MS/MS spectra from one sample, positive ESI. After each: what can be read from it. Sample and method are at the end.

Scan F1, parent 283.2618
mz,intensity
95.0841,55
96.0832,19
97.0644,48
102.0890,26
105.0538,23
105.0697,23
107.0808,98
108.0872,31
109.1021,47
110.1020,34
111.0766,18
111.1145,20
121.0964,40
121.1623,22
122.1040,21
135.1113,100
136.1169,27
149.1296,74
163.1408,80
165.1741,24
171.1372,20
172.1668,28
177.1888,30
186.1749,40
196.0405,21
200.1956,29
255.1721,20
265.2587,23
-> Ion formula probably C18H35O2+. Much of the strong signal is not assigned to this ion. RT 7.8 min.

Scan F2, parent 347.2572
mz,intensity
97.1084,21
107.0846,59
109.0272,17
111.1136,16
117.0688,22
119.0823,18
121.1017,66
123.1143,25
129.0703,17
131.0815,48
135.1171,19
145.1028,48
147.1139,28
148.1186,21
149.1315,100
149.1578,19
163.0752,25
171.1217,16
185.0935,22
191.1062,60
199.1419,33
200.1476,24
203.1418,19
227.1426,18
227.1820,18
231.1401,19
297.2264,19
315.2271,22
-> Ion formula C22H35O3+; adduct and structure open. Much of the strong signal is not assigned to this ion. RT 7.8 min.

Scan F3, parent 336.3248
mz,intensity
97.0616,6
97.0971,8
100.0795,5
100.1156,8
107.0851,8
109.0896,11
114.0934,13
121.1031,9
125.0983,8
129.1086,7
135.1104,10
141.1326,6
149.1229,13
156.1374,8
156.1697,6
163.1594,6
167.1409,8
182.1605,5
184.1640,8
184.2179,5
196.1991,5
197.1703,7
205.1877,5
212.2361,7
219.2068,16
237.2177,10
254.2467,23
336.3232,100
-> Ion formula probably C22H42NO+. This scan alone may not settle the call. RT 7.9 min.

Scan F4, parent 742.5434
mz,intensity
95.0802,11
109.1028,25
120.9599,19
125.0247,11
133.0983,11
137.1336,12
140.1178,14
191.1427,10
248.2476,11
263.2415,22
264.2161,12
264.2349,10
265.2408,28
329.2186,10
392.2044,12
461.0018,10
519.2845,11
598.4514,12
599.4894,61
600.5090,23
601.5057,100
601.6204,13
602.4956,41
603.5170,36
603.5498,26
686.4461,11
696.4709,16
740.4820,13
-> Ion formula probably C41H77NO8P+. This scan alone may not settle the call. RT 8.0 min.

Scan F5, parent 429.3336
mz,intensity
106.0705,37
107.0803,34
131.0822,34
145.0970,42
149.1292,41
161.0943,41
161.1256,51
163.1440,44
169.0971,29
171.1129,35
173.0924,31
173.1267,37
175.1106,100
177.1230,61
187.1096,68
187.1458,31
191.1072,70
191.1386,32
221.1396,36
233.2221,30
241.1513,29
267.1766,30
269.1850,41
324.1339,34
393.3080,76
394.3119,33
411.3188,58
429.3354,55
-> Ion formula probably C28H45O3+. Much of the strong signal is not assigned to this ion. RT 8.2 min.

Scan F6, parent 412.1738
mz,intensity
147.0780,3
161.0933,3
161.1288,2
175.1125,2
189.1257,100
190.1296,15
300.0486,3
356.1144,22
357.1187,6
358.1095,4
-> Likely metal adduct ion. RT 8.2 min.

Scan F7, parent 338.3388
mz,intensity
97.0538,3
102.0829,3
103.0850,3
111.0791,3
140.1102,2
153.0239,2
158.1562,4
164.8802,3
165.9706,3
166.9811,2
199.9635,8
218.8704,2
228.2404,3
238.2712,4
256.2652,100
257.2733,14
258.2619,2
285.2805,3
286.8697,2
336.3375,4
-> Tentatively N-cyclohexylhexadecanamide, CCCCCCCCCCCCCCCC(=O)NC1CCCCC1 or a related isomer (C22H43NO, [M+H]+). This scan alone may not settle the call. RT 8.3 min.
Fragment ions: 256.2652 C16H34NO+ (C6H10 lost)
Possible structures for C22H43NO [M+H]+ (probability): N-cyclohexylhexadecanamide, CCCCCCCCCCCCCCCC(=O)NC1CCCCC1: 0.70; something else: 0.30

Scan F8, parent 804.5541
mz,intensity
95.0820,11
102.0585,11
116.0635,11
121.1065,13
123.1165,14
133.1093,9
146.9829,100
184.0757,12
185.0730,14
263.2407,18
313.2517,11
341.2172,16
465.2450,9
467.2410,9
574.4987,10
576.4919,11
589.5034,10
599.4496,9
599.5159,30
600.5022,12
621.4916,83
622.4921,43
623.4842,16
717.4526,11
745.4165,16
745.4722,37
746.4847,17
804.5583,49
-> Ion formula probably C44H80NNaO8P+. Likely class: Glycerophospholipids. This scan alone may not settle the call. RT 8.4 min.
Fragment ions: 123.1165 C9H15+; 184.0757 C12H10NO+; 621.4916 C41H65O4+; 745.4722 C41H71NaO8P+ (C3H9N lost); 804.5583 C44H80NNaO8P+ precursor

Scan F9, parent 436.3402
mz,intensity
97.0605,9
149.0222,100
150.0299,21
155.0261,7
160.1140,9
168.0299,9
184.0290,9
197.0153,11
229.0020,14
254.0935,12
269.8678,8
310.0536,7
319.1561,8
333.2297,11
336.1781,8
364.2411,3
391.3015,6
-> Ion formula probably C26H46NO4+. This scan alone may not settle the call. RT 8.5 min.
Fragment ions: 149.0222 C8H5O3+; 168.0299 C7H6NO4+
Possible structures for C26H42O4 [M+NH4]+ (probability): Dinonyl phthalate, CCCCCCCCCOC(=O)c1ccccc1C(=O)OCCCCCCCCC: 0.10; Octyl decyl phthalate, CCCCCCCCCCOC(=O)c1ccccc1C(=O)OCCCCCCCC: 0.05; bis(2-ethylheptyl) benzene-1,2-dicarboxylate, CCCCCC(CC)COC(=O)c1ccccc1C(=O)OCC(CC)CCCCC: 0.04; 2-octadecoxycarbonylbenzoic acid, CCCCCCCCCCCCCCCCCCOC(=O)c1ccccc1C(=O)O: 0.04; something else: 0.77

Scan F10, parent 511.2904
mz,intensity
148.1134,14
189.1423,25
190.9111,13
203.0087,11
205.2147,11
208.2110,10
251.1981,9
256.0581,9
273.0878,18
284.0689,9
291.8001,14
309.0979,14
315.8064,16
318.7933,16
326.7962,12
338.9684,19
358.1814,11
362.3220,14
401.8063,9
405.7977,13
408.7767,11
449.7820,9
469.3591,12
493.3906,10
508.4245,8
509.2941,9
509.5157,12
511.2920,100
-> Ion formula C29H45NaO4P+; adduct and structure open. Another ion of the same compound would help confirm this. Much of the strong signal is not assigned to this ion. RT 8.6 min.

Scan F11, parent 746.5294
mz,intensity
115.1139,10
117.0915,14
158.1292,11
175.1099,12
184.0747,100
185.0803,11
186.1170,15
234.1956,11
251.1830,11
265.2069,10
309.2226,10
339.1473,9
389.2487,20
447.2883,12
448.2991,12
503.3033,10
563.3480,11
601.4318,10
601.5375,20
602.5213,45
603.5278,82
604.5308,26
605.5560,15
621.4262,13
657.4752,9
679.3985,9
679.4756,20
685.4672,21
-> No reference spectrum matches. Formula: undetermined. RT 8.6 min.

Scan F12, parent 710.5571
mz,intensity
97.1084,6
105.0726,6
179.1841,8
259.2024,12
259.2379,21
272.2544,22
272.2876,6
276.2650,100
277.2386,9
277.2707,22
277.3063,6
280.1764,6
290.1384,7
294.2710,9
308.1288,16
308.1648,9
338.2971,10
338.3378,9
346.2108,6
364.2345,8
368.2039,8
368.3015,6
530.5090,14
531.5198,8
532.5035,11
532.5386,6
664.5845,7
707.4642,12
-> Ion formula probably C41H76NO8+. This scan alone may not settle the call. Much of the strong signal is not assigned to this ion. RT 8.8 min.

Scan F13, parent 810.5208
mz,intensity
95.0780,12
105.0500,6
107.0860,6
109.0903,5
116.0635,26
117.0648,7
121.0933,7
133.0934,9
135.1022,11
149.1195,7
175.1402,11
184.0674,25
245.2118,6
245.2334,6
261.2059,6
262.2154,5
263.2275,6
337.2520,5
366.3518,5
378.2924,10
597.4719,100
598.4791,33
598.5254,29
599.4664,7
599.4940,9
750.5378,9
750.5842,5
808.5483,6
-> Tentatively the lipid PS 38:5 (C44H76NO10P, [M+H]+). This scan alone may not settle the call. RT 8.9 min.
Fragment ions: 107.0860 C8H11+; 135.1022 C6H15O3+; 245.2118 C14H29O3+; 261.2059 C14H29O4+; 262.2154 C17H28NO+; 597.4719 C35H65O7+

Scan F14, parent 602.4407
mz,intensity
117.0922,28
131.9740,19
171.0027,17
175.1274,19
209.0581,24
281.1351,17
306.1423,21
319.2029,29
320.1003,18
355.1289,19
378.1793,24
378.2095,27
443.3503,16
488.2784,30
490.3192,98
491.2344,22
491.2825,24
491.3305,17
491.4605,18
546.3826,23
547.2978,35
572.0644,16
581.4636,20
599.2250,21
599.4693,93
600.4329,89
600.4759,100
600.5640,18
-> Ion formula probably C34H61NNaO6+. This scan alone may not settle the call. RT 8.9 min.

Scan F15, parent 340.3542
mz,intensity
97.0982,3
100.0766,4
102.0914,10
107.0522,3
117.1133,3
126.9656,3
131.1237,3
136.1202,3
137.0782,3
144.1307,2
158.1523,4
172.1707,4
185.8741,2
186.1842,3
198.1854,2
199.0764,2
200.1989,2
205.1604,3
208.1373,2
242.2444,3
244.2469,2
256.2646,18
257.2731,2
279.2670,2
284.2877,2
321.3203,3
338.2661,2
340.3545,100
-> Ion formula probably C22H46NO+. This scan alone may not settle the call. RT 8.9 min.

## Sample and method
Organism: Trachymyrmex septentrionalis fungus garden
MS platform: maXis
Material: fungus garden
Latitude and longitude as deposited: 33.08 N, 81.77 W
Method: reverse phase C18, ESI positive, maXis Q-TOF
Extract: dichloromethane-methanol 2:1
Data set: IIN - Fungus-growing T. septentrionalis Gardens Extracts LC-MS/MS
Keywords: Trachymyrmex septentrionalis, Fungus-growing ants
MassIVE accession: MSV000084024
